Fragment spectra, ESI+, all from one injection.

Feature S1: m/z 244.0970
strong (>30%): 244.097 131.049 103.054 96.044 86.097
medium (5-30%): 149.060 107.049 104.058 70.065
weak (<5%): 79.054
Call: Tentative composition C14H14NO3+. Estimated probability 0.56. Elutes at 2.3 min.
Structure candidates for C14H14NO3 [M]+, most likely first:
  2-(3-hydroxypyridin-1-ium-1-yl)-3-phenylpropanoate, O=C(O)C(Cc1ccccc1)[n+]1cccc(O)c1 0.46
  not listed 0.54
Assigned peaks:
  244.097 = C14H14NO3+ precursor
  149.060 = C9H9O2+ (C5H5NO lost)
  131.049 = C9H7O+ (C5H7NO2 lost)
  107.049 = C7H7O+ (C7H7NO2 lost)
  103.054 = C8H7+ (C6H7NO3 lost)
  96.044 = C5H6NO+ (C9H8O2 lost)
  79.054 = C6H7+ (C8H7NO3 lost)
  70.065 = C4H8N+ (C10H6O3 lost)

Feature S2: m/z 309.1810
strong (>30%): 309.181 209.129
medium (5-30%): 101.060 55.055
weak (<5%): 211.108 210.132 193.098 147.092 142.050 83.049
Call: Tentative composition C16H25N2O4+. Estimated probability 0.58. Elutes at 2.3 min.
Assigned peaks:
  309.181 = C16H25N2O4+ precursor
  211.108 = C10H15N2O3+ (C6H10O lost)
  209.129 = C11H17N2O2+ (C5H8O2 lost)
  193.098 = C10H13N2O2+ (C6H12O2 lost)
  147.092 = C9H11N2+ (C7H14O4 lost)
  142.050 = C6H8NO3+ (C10H17NO lost)
  101.060 = C5H9O2+
  83.049 = C5H7O+
  55.055 = C4H7+

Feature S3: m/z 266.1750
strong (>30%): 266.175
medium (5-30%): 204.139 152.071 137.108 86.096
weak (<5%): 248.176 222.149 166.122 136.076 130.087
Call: Tentative composition C15H24NO3+. Estimated probability 0.79. Elutes at 2.3 min.
Assigned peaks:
  266.175 = C15H24NO3+ precursor
  222.149 = C13H20NO2+ (C2H4O lost)
  204.139 = C13H18NO+ (C2H6O2 lost)
  166.122 = C10H16NO+ (C5H8O2 lost)
  152.071 = C8H10NO2+ (C7H14O lost)
  136.076 = C8H10NO+ (C7H14O2 lost)
  130.087 = C6H12NO2+ (C9H12O lost)
  86.096 = C5H12N+ (C10H12O3 lost)

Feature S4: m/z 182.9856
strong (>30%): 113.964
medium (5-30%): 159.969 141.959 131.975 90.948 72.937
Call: Reads as inorganic or metal-containing ion. Estimated probability 0.80. Elutes at 2.3 min.

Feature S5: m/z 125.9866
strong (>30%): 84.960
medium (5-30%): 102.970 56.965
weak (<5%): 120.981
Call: Reads as calcium adduct ion (CaC3H4NO2+). Estimated probability 0.65. Elutes at 2.3 min.

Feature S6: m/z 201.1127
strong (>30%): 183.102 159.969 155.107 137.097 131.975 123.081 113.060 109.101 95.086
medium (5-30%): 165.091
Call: Losses from the precursor: H2O to 183.102, 2 H2O to 165.091, CH2O2 to 155.107, CH2O2 + H2O to 137.097. By mass alone: 155.107 C9H15O2+, 137.097 C9H13O+, 123.081 C8H11O+, 113.060 C6H9O2+, 109.101 C8H13+, 95.086 C7H11+. Elutes at 2.3 min.

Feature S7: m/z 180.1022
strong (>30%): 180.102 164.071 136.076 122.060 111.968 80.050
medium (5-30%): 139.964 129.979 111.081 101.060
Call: Likely formula C10H14NO2 ([M]+, ion C10H14NO2+). Estimated probability 0.72. Elutes at 2.3 min.
Structure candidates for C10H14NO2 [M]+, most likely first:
  carboxybutylpyridinium, O=C(O)CCCC[n+]1ccccc1 0.43
  not listed 0.57
Assigned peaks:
  180.102 = C10H14NO2+ precursor
  164.071 = C9H10NO2+ (CH4 lost)
  136.076 = C8H10NO+ (C2H4O lost)
  122.060 = C7H8NO+ (C3H6O lost)
  111.081 = C7H11O+ (C3H3NO lost)
  101.060 = C5H9O2+ (C5H5N lost)
  80.050 = C5H6N+ (C5H8O2 lost)

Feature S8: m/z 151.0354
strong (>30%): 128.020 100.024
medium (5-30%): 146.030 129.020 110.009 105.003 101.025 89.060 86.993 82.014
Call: Reads as magnesium adduct ion (MgC5H7N2O2+). Estimated probability 0.79. Elutes at 2.3 min.

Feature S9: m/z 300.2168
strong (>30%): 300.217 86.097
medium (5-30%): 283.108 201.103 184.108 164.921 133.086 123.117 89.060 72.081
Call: Tentative composition C16H30NO4+. Estimated probability 0.57. Elutes at 2.3 min.
Assigned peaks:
  300.217 = C16H30NO4+ precursor
  123.117 = C9H15+ (C7H15NO4 lost)
  86.097 = C5H12N+
  72.081 = C4H10N+

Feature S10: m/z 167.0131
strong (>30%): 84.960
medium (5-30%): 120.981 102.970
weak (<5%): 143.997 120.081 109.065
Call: Reads as inorganic or metal-containing ion. Estimated probability 0.80. Elutes at 2.3 min.

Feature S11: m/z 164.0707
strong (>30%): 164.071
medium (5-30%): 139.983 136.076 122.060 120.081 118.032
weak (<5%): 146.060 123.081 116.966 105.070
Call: The ion is C9H10NO2+. Possibly formed in the source. Elutes at 2.3 min.

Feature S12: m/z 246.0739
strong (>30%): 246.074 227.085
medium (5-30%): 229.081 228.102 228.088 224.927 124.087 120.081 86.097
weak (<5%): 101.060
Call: The ion is C11H13NNaO4+. Another ion of the same compound would help confirm this. Much of the strong signal is not assigned to this ion. Elutes at 2.3 min.

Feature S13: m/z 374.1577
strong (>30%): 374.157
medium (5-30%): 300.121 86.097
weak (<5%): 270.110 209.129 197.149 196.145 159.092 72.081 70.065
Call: Likely formula C18H25NO6 ([M+Na]+, ion C18H25NNaO6+). Likely class: Phenols. Another ion of the same compound would help confirm this. Estimated probability 0.85. Elutes at 2.4 min.
Assigned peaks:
  374.157 = C18H25NNaO6+ precursor
  300.121 = C15H19NNaO4+ (C3H6O2 lost)
  270.110 = C14H17NNaO3+ (C4H8O3 lost)
  86.097 = C5H12N+
  72.081 = C4H10N+
  70.065 = C4H8N+

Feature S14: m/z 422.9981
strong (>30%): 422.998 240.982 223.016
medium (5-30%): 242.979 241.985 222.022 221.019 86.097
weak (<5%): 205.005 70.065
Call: By mass alone: 86.097 C5H12N+, 70.065 C4H8N+. Elutes at 2.4 min.

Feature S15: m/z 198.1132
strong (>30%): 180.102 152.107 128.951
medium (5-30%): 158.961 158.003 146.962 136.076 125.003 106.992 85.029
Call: Likely formula C10H15NO3 ([M+H]+, ion C10H16NO3+). Estimated probability 0.73. Elutes at 2.4 min.
Assigned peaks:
  180.102 = C10H14NO2+ (H2O lost)
  152.107 = C9H14NO+ (CH2O2 lost)
  136.076 = C8H10NO+ (C2H6O2 lost)
  85.029 = C4H5O2+ (C6H11NO lost)

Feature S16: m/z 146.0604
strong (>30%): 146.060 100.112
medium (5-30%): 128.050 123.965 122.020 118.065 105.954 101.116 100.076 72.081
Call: The ion is C9H8NO+. A better scan would help confirm this. Elutes at 2.4 min.

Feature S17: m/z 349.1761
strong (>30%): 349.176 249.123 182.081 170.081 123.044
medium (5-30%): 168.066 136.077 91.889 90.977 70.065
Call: Likely formula C18H24N2O5 ([M+H]+, ion C18H25N2O5+). Estimated probability 0.70. Elutes at 2.4 min.
Assigned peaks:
  349.176 = C18H25N2O5+ precursor
  249.123 = C13H17N2O3+ (C5H8O2 lost)
  182.081 = C9H12NO3+ (C9H13NO2 lost)
  170.081 = C8H12NO3+ (C10H13NO2 lost)
  168.066 = C8H10NO3+ (C10H15NO2 lost)
  136.077 = C8H10NO+
  123.044 = C7H7O2+
  70.065 = C4H8N+

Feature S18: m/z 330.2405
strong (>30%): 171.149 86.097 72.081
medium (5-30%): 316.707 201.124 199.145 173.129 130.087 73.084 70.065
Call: Tentative composition C16H32N3O4+. Estimated probability 0.59. Elutes at 2.5 min.
Assigned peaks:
  201.124 = C9H17N2O3+ (C7H15NO lost)
  199.145 = C10H19N2O2+ (C6H13NO2 lost)
  173.129 = C8H17N2O2+ (C8H15NO2 lost)
  171.149 = C9H19N2O+ (C7H13NO3 lost)
  130.087 = C6H12NO2+
  86.097 = C5H12N+
  72.081 = C4H10N+
  70.065 = C4H8N+

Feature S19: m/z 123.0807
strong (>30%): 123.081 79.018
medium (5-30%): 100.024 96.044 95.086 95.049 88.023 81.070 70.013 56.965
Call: Likely formula C8H10O ([M+H]+, ion C8H11O+). Estimated probability 0.84. Elutes at 2.5 min.
Structure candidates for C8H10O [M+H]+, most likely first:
  1-Phenylethanol, CC(O)c1ccccc1 0.12
  2-Phenylethanol, OCCc1ccccc1 0.05
  2-Methylbenzyl alcohol, Cc1ccccc1CO 0.05
  not listed 0.78
Assigned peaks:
  123.081 = C8H11O+ precursor
  95.086 = C7H11+ (CO lost)
  95.049 = C6H7O+ (C2H4 lost)
  81.070 = C6H9+ (C2H2O lost)
  79.018 = C5H3O+ (C3H8 lost)

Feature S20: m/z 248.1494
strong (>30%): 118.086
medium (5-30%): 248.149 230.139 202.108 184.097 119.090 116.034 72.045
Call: [M+H]+ of C11H21NO5, probably CCOC(=O)CCNC(=O)C(O)C(C)(C)CO. Estimated probability 0.74. Elutes at 2.5 min.
Structure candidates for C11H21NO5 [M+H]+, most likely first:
  CCOC(=O)CCNC(=O)C(O)C(C)(C)CO 0.74
  not listed 0.26
Assigned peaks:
  248.149 = C11H22NO5+ precursor
  230.139 = C11H20NO4+ (H2O lost)
  202.108 = C9H16NO4+ (C2H6O lost)
  184.097 = C9H14NO3+ (C2H8O2 lost)
  118.086 = C5H12NO2+ (piece *NCCC(=O)OCC)
  116.034 = C4H6NO3+ (C7H16O2 lost)
  72.045 = C3H6NO+ (C8H16O4 lost)

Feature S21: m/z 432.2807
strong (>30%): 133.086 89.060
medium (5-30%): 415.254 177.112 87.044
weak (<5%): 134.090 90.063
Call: [M+NH4]+ of C18H38O10, probably Nonaethylene glycol, OCCOCCOCCOCCOCCOCCOCCOCCOCCO. Estimated probability 0.88. Elutes at 2.5 min.
Structure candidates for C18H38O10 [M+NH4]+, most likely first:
  Nonaethylene glycol, OCCOCCOCCOCCOCCOCCOCCOCCOCCO 0.88
  not listed 0.12
Assigned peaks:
  415.254 = C18H39O10+ (NH3 lost)
  177.112 = C8H17O4+ (piece *CCOCCOCCOCCO)
  133.086 = C6H13O3+ (piece *CCOCCOCCO)
  89.060 = C4H9O2+ (piece *CCOCCO)
  87.044 = C4H7O2+

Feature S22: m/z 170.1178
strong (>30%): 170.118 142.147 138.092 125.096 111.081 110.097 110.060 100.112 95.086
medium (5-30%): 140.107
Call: Likely formula C9H15NO2 ([M+H]+, ion C9H16NO2+). Estimated probability 0.81. Elutes at 2.5 min.
Assigned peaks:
  170.118 = C9H16NO2+ precursor
  140.107 = C8H14NO+ (CH2O lost)
  138.092 = C8H12NO+ (CH4O lost)
  125.096 = C8H13O+ (CH3NO lost)
  111.081 = C7H11O+ (C2H5NO lost)
  110.097 = C7H12N+ (C2H4O2 lost)
  110.060 = C6H8NO+ (C3H8O lost)
  100.112 = C6H14N+ (C3H2O2 lost)
  95.086 = C7H11+ (C2H5NO2 lost)

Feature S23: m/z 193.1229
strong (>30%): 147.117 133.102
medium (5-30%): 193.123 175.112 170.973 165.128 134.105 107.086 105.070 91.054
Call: [M+H-H2O]+ of C12H18O3, probably Jasmonic acid, CCC=CCC1C(=O)CCC1CC(=O)O. Estimated probability 0.75. Elutes at 2.5 min.
Structure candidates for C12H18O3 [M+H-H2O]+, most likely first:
  Jasmonic acid, CCC=CCC1C(=O)CCC1CC(=O)O 0.75
  not listed 0.25
Assigned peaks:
  193.123 = C12H17O2+ precursor
  175.112 = C12H15O+ (H2O lost)
  165.128 = C11H17O+ (CO lost)
  147.117 = C11H15+ (CH2O2 lost)
  133.102 = C10H13+ (C2H4O2 lost)
  107.086 = C8H11+ (C4H6O2 lost)
  105.070 = C8H9+ (C4H8O2 lost)
  91.054 = C7H7+ (C5H10O2 lost)

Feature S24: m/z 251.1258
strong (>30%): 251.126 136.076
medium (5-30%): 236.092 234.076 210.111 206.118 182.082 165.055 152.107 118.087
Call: By mass alone: 118.087 C5H12NO2+. Elutes at 2.5 min.

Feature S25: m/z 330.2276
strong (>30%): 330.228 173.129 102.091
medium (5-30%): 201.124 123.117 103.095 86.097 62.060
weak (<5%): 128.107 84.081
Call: Likely formula C17H31NO5 ([M+H]+, ion C17H32NO5+). Estimated probability 0.80. Elutes at 2.5 min.
Structure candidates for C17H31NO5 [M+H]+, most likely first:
  CCOC(=O)CCC(=O)OC1CC(C)(C)N(CCO)C(C)(C)C1 (in silico) 0.19
  CCOC(=O)CCC(=O)OC(C)N1C(C)(C)CC(O)CC1(C)C 0.06
  not listed 0.75
Assigned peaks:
  330.228 = C17H32NO5+ precursor
  128.107 = C7H14NO+
  123.117 = C9H15+
  102.091 = C5H12NO+
  86.097 = C5H12N+
  84.081 = C5H10N+
  62.060 = C2H8NO+

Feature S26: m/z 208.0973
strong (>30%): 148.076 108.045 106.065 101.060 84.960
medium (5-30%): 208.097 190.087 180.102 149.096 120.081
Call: Tentative composition C11H14NO3+. Estimated probability 0.63. Elutes at 2.5 min.
Assigned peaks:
  208.097 = C11H14NO3+ precursor
  190.087 = C11H12NO2+ (H2O lost)
  180.102 = C10H14NO2+ (CO lost)
  149.096 = C10H13O+ (CHNO2 lost)
  148.076 = C9H10NO+ (C2H4O2 lost)
  120.081 = C8H10N+ (C3H4O3 lost)
  108.045 = C6H6NO+ (C5H8O2 lost)
  106.065 = C7H8N+ (C4H6O3 lost)
  101.060 = C5H9O2+ (C6H5NO lost)

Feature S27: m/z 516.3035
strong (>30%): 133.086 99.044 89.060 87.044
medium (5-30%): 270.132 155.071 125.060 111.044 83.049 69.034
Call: Tentative composition C22H46NO12+. Estimated probability 0.69. Elutes at 2.6 min.
Structure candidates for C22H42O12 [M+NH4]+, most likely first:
  OCCOCCOCCOCCOC1COC2C(OCCOCCOCCOCCO)COC12 0.28
  O=C(CCCCC(=O)OCCOCCOCCOCCO)OCCOCCOCCOCCO 0.06
  OCCOCCOCCOCCOCCOC1COC2C(OCCOCCOCCO)COC12 (in silico) 0.03
  not listed 0.63
Assigned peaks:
  155.071 = C8H11O3+
  133.086 = C6H13O3+
  125.060 = C7H9O2+
  111.044 = C6H7O2+
  99.044 = C5H7O2+
  89.060 = C4H9O2+
  87.044 = C4H7O2+
  83.049 = C5H7O+
  69.034 = C4H5O+

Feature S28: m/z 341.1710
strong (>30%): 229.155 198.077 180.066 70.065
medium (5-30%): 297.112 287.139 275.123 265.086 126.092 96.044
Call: The ion is C16H25N2O6+. A better scan would help confirm this. Estimated probability 0.91. Elutes at 2.6 min.
Assigned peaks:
  287.139 = C16H19N2O3+ (3 H2O lost)
  229.155 = C11H21N2O3+ (C5H4O3 lost)
  198.077 = C9H12NO4+ (C7H13NO2 lost)
  180.066 = C9H10NO3+ (C7H15NO3 lost)
  126.092 = C7H12NO+
  96.044 = C5H6NO+
  70.065 = C4H8N+

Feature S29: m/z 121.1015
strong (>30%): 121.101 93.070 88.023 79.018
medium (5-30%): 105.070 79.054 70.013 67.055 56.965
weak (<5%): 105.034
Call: The ion is C9H13+. A better scan would help confirm this. Much of the strong signal is not assigned to this ion. Elutes at 2.6 min.

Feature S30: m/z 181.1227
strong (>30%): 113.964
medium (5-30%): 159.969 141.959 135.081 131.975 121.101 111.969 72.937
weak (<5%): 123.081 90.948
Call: Tentative composition C11H17O2+. A better scan would help confirm this. Much of the strong signal is not assigned to this ion. Elutes at 2.6 min.

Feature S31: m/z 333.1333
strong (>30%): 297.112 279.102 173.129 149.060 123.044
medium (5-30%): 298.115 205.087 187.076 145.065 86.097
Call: Losses from the precursor: 2 H2O to 297.112, 3 H2O to 279.102, C6H10O4 to 187.076. By mass alone: 173.129 C8H17N2O2+, 123.044 C7H7O2+, 86.097 C5H12N+. Elutes at 2.6 min.

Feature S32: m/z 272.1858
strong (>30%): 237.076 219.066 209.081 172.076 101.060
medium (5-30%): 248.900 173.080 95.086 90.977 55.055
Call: Tentative composition C14H26NO4+. Elutes at 2.6 min.

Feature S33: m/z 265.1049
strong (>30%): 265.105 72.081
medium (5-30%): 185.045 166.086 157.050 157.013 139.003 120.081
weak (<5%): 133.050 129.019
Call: By mass alone: 157.050 C7H9O4+, 157.013 C6H5O5+, 133.050 C5H9O4+, 129.019 C5H5O4+, 120.081 C8H10N+, 72.081 C4H10N+. Elutes at 2.6 min.

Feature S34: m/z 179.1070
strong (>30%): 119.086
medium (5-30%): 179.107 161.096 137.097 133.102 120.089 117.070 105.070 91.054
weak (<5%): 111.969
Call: Likely formula C11H14O2 ([M+H]+, ion C11H15O2+). Estimated probability 0.78. Elutes at 2.6 min.
Assigned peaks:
  179.107 = C11H15O2+ precursor
  161.096 = C11H13O+ (H2O lost)
  137.097 = C9H13O+ (C2H2O lost)
  133.102 = C10H13+ (CH2O2 lost)
  119.086 = C9H11+ (C2H4O2 lost)
  117.070 = C9H9+ (C2H6O2 lost)
  105.070 = C8H9+ (C3H6O2 lost)
  91.054 = C7H7+ (C4H8O2 lost)

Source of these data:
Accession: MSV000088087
